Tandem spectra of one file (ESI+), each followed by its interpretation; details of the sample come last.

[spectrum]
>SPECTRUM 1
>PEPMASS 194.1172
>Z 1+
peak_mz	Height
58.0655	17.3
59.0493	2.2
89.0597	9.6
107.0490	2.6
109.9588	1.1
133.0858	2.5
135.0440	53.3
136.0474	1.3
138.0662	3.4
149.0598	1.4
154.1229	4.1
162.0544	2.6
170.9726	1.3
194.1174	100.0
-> Tentatively (4-carboxyphenyl)methyl-trimethylazanium, C[N+](C)(C)Cc1ccc(C(=O)O)cc1 (C11H16NO2, [M]+). (p = 0.55). RT = 3.9 min.
Peak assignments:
194.1174 C11H16NO2+ (precursor)
135.0440 C8H7O2+ (C3H9N lost)
107.0490 C7H7O+ (C4H9NO lost)
59.0493 C3H7O+ (C8H9NO lost)
58.0655 C3H8N+ (C8H8O2 lost)
Structure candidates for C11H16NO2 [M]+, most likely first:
0.55 (4-carboxyphenyl)methyl-trimethylazanium, C[N+](C)(C)Cc1ccc(C(=O)O)cc1
0.06 (3-carboxyphenyl)methyl-trimethylazanium, C[N+](C)(C)Cc1cccc(C(=O)O)c1
0.39 other

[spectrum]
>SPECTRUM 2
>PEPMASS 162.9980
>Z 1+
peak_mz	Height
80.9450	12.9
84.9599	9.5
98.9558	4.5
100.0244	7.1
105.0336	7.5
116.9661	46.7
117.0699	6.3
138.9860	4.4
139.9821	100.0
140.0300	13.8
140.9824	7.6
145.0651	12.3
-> Reads as inorganic or metal-containing ion. (p = 0.80). RT = 4.0 min

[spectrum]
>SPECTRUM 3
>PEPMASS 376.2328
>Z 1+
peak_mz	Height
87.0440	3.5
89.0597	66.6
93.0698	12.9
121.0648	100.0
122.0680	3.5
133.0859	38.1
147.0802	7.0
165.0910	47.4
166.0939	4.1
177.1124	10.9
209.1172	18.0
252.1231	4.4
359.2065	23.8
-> Likely OCCOCCOCCOCCOCCOCCOc1ccccc1 (C18H30O7, [M+NH4]+). Likely class: Phenol ethers. (p = 0.78). RT = 3.9 min.
Peak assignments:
359.2065 C18H31O7+ (NH3 lost)
177.1124 C8H17O4+ (*CCOCCOCCOCCO)
165.0910 C10H13O2+ (*CCOCCOc1ccccc1)
147.0802 C10H11O+
133.0859 C6H13O3+ (*CCOCCOCCO)
121.0648 C8H9O+ (*CCOc1ccccc1)
93.0698 C7H9+
89.0597 C4H9O2+ (*CCOCCO)
Structure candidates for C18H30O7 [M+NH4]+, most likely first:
0.78 OCCOCCOCCOCCOCCOCCOc1ccccc1
0.22 other

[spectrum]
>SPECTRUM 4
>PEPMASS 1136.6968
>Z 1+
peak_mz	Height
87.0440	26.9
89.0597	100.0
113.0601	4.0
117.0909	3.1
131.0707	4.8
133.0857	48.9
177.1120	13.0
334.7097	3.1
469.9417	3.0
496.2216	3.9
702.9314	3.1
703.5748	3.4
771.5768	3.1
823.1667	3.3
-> Tentatively OCCOCCOCCOCCOCCOCCOCCOCCOCCOCCOCCOCCOCCOCCOCCOCCOCCOCCOCCOCCOCCOCCOCCOCCOCCO (C50H102O26, [M+NH4]+). (p = 0.66). RT = 3.7 min.
Peak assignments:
177.1120 C8H17O4+
133.0857 C6H13O3+
131.0707 C6H11O3+
89.0597 C4H9O2+
87.0440 C4H7O2+
Structure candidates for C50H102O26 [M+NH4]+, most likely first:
0.66 OCCOCCOCCOCCOCCOCCOCCOCCOCCOCCOCCOCCOCCOCCOCCOCCOCCOCCOCCOCCOCCOCCOCCOCCOCCO
0.34 other

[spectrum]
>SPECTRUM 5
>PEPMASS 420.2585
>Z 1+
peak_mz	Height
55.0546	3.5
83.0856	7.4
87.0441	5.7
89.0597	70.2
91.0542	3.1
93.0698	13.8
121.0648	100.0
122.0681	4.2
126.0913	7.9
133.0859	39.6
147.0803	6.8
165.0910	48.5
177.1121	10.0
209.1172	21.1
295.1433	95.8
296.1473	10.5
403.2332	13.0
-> Likely OCCOCCOCCOCCOCCOCCOCCOc1ccccc1 (C20H34O8, [M+NH4]+). (p = 0.76). RT = 4.0 min.
Peak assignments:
403.2332 C20H35O8+ (NH3 lost)
209.1172 C12H17O3+ (*CCOCCOCCOc1ccccc1)
177.1121 C8H17O4+ (*CCOCCOCCOCCO)
165.0910 C10H13O2+ (*CCOCCOc1ccccc1)
147.0803 C10H11O+
133.0859 C6H13O3+ (*CCOCCOCCO)
121.0648 C8H9O+ (*CCOc1ccccc1)
93.0698 C7H9+
89.0597 C4H9O2+ (*CCOCCO)
87.0441 C4H7O2+
83.0856 C6H11+
Structure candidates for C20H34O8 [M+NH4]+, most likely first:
0.76 OCCOCCOCCOCCOCCOCCOCCOc1ccccc1
0.24 other

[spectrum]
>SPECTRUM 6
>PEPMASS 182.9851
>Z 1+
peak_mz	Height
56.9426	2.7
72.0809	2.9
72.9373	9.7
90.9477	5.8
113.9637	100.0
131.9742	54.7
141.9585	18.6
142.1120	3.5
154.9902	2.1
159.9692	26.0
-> Reads as inorganic or metal-containing ion. (p = 0.80). RT = 4.1 min

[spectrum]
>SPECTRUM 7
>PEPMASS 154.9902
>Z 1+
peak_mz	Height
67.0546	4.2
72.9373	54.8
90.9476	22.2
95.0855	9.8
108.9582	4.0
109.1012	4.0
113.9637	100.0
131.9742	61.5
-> Reads as inorganic or metal-containing ion. (p = 0.80). RT = 4.0 min

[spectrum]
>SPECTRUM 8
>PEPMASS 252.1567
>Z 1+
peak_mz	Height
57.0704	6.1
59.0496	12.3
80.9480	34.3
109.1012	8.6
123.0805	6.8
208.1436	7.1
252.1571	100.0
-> C12H23NNaO3+; most likely C12H23NO3 as [M+Na]+. No structure assigned. Likely class: Fatty Acyls. Another ion of the same compound would help confirm this. (p = 0.92). RT = 4.0 min.
Peak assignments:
252.1571 C12H23NNaO3+ (precursor)
123.0805 C8H11O+ (C4H12NNaO2 lost)
109.1012 C8H13+ (C4H10NNaO3 lost)
59.0496 C3H7O+ (C9H16NNaO2 lost)
57.0704 C4H9+ (C8H14NNaO3 lost)

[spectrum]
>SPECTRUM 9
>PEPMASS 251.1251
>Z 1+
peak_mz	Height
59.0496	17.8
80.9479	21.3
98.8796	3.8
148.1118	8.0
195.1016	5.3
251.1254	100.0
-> The ion is C12H20NaO4+. Another ion of the same compound would help confirm this. RT = 4.1 min

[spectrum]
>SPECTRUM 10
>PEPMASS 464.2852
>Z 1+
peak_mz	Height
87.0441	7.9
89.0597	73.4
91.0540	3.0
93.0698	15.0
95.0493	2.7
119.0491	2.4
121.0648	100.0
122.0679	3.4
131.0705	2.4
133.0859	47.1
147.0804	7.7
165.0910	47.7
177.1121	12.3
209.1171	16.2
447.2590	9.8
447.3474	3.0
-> Tentatively OCCOCCOCCOCCOCCOCCOCCOCCOc1ccccc1 (C22H38O9, [M+NH4]+). (p = 0.68). RT = 4.1 min.
Peak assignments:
447.2590 C22H39O9+ (NH3 lost)
209.1171 C12H17O3+
177.1121 C8H17O4+
165.0910 C10H13O2+
147.0804 C10H11O+
133.0859 C6H13O3+
121.0648 C8H9O+
93.0698 C7H9+
89.0597 C4H9O2+
87.0441 C4H7O2+
Structure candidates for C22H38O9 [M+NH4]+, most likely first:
0.68 OCCOCCOCCOCCOCCOCCOCCOCCOc1ccccc1
0.32 other

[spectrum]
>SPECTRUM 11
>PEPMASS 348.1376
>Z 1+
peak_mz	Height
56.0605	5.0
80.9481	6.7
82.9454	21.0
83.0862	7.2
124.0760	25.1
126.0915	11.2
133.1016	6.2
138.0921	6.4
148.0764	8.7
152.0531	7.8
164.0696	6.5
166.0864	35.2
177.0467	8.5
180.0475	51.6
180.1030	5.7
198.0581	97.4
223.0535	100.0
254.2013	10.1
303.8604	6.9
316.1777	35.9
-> Ranked ion formulas (unconfirmed): C17H22N3O3S+ (59% of fragment height). Top candidate: [M+H]+ of C17H21N3O3S. If C17H22N3O3S+: main product ions: 223.0535 C10H11N2O2S+, 198.0581 C9H12NO2S+, 180.0475 C9H10NOS+, 166.0864 C9H12NO2+, 164.0696 C9H10NO2+, 152.0531 C8H10NS+, 148.0764 C9H10NO+, 138.0921 C8H12NO+, 133.1016 C10H13+, 126.0915 C7H12NO+, 124.0760 C7H10NO+, 83.0862 C6H11+. RT = 4.0 min

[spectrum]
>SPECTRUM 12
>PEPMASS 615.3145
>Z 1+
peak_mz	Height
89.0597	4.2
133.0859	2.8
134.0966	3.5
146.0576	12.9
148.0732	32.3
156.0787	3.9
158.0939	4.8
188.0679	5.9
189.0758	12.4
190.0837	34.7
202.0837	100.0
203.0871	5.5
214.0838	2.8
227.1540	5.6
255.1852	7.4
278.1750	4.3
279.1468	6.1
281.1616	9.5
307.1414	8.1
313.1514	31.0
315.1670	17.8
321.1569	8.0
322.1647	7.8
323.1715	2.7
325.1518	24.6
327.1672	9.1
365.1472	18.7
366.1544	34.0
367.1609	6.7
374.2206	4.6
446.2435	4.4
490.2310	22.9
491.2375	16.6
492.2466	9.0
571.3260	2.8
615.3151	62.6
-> Tentatively Urobilinogen, CCC1=C(C)C(Cc2[nH]c(Cc3[nH]c(CC4NC(=O)C(C)=C4CC)c(C)c3CCC(=O)O)c(CCC(=O)O)c2C)NC1=O (C33H44N4O6, [M+Na]+). (p = 0.64). RT = 3.9 min.
Peak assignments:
615.3151 C33H44N4NaO6+ (precursor)
492.2466 C26H35N3NaO5+ (C7H9NO lost)
491.2375 C26H34N3NaO5+•
490.2310 C26H33N3NaO5+ (C7H11NO lost)
374.2206 C22H29N3NaO+
367.1609 C16H23N4O6+
365.1472 C19H22N2NaO4+
322.1647 C17H24NO5+
279.1468 C16H20N2NaO+
278.1750 C16H24NO3+
255.1852 C17H23N2+
227.1540 C15H19N2+
202.0837 C10H13NNaO2+
190.0837 C9H13NNaO2+
189.0758 C8H13O5+
188.0679 C9H11NNaO2+
158.0939 C9H13NNa+
148.0732 C7H11NNaO+
146.0576 C7H9NNaO+
Structure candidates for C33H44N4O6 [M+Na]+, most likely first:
0.64 Urobilinogen, CCC1=C(C)C(Cc2[nH]c(Cc3[nH]c(CC4NC(=O)C(C)=C4CC)c(C)c3CCC(=O)O)c(CCC(=O)O)c2C)NC1=O
0.04 CCC1=C(C)C(Cc2[nH]c(Cc3[nH]c(CC4NC(=O)C(CC)=C4C)c(C)c3CCC(=O)O)c(CCC(=O)O)c2C)NC1=O
0.32 other

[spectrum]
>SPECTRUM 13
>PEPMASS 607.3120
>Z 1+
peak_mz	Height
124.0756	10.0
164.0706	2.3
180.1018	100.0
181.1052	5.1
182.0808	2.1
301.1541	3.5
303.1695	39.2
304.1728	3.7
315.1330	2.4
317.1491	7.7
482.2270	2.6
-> Best ion formula, uncertain: C33H43N4O7+. (p = 0.89). RT = 4.1 min.
Peak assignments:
317.1491 C17H21N2O4+
303.1695 C17H23N2O3+
180.1018 C10H14NO2+
124.0756 C7H10NO+

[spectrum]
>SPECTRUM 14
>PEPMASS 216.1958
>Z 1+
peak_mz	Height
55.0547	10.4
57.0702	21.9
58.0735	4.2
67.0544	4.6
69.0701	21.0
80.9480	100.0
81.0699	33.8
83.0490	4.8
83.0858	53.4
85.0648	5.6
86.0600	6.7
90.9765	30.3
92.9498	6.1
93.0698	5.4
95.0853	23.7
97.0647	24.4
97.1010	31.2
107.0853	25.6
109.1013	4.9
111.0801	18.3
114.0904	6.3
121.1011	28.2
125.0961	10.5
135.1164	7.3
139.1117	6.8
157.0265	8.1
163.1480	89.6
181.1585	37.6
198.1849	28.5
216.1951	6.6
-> The ion is C12H26NO2+. (p = 1.00). RT = 4.1 min.
Peak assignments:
216.1951 C12H26NO2+ (precursor)
198.1849 C12H24NO+ (H2O lost)
181.1585 C12H21O+ (H2O + NH3 lost)
163.1480 C12H19+ (2 H2O + NH3 lost)
139.1117 C9H15O+ (C3H11NO lost)
135.1164 C10H15+ (C2H11NO2 lost)
121.1011 C9H13+ (C3H13NO2 lost)
114.0904 C6H12NO+ (C6H14O lost)
111.0801 C7H11O+ (C5H15NO lost)
109.1013 C8H13+ (C4H13NO2 lost)
107.0853 C8H11+ (C4H15NO2 lost)
97.1010 C7H13+ (C5H13NO2 lost)
97.0647 C6H9O+ (C6H17NO lost)
95.0853 C7H11+ (C5H15NO2 lost)
93.0698 C7H9+ (C5H17NO2 lost)
86.0600 C4H8NO+ (C8H18O lost)
85.0648 C5H9O+ (C7H17NO lost)
83.0858 C6H11+ (C6H15NO2 lost)
83.0490 C5H7O+ (C7H19NO lost)
81.0699 C6H9+ (C6H17NO2 lost)
69.0701 C5H9+ (C7H17NO2 lost)
67.0544 C5H7+ (C7H19NO2 lost)
57.0702 C4H9+ (C8H17NO2 lost)
55.0547 C4H7+ (C8H19NO2 lost)
Structure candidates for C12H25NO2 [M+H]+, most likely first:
0.15 12-hydroxydodecanamide, NC(=O)CCCCCCCCCCCO
0.07 3-hydroxydodecanamide, CCCCCCCCCC(O)CC(N)=O
0.78 other

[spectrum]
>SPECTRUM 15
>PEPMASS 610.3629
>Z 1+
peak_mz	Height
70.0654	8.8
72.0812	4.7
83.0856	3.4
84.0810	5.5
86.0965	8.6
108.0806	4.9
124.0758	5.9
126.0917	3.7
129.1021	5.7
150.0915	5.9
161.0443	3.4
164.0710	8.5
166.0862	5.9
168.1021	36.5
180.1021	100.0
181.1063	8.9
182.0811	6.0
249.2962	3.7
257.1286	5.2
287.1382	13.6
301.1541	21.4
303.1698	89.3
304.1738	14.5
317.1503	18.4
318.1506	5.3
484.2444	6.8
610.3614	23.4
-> Low-mass fragments fit 150.0915 C9H12NO+, 129.1021 C6H13N2O+, 124.0758 C7H10NO+, 86.0965 C5H12N+, 84.0810 C5H10N+, 70.0654 C4H8N+. RT = 4.0 min

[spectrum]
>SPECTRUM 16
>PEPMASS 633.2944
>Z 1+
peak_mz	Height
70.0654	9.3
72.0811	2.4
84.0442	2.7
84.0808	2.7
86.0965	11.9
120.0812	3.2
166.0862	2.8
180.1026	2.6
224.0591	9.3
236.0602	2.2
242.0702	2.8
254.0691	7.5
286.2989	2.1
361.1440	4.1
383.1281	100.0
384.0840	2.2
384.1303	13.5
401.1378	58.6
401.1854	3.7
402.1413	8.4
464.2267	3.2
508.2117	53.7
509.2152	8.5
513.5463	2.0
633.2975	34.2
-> Low-mass fragments fit 86.0965 C5H12N+, 70.0654 C4H8N+. RT = 3.9 min

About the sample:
Species: Homo sapiens
MS platform: Q Exactive
Study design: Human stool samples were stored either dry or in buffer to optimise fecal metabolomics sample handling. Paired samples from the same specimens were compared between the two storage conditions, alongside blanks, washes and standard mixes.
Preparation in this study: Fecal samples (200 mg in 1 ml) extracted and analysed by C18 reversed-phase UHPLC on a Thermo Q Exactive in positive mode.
This injection: method: C18 RP UHPLC positive, Q Exactive; material: stool; treatment: stored in buffer
Title: Neurogerm Core buffer-stored samples.
Tags: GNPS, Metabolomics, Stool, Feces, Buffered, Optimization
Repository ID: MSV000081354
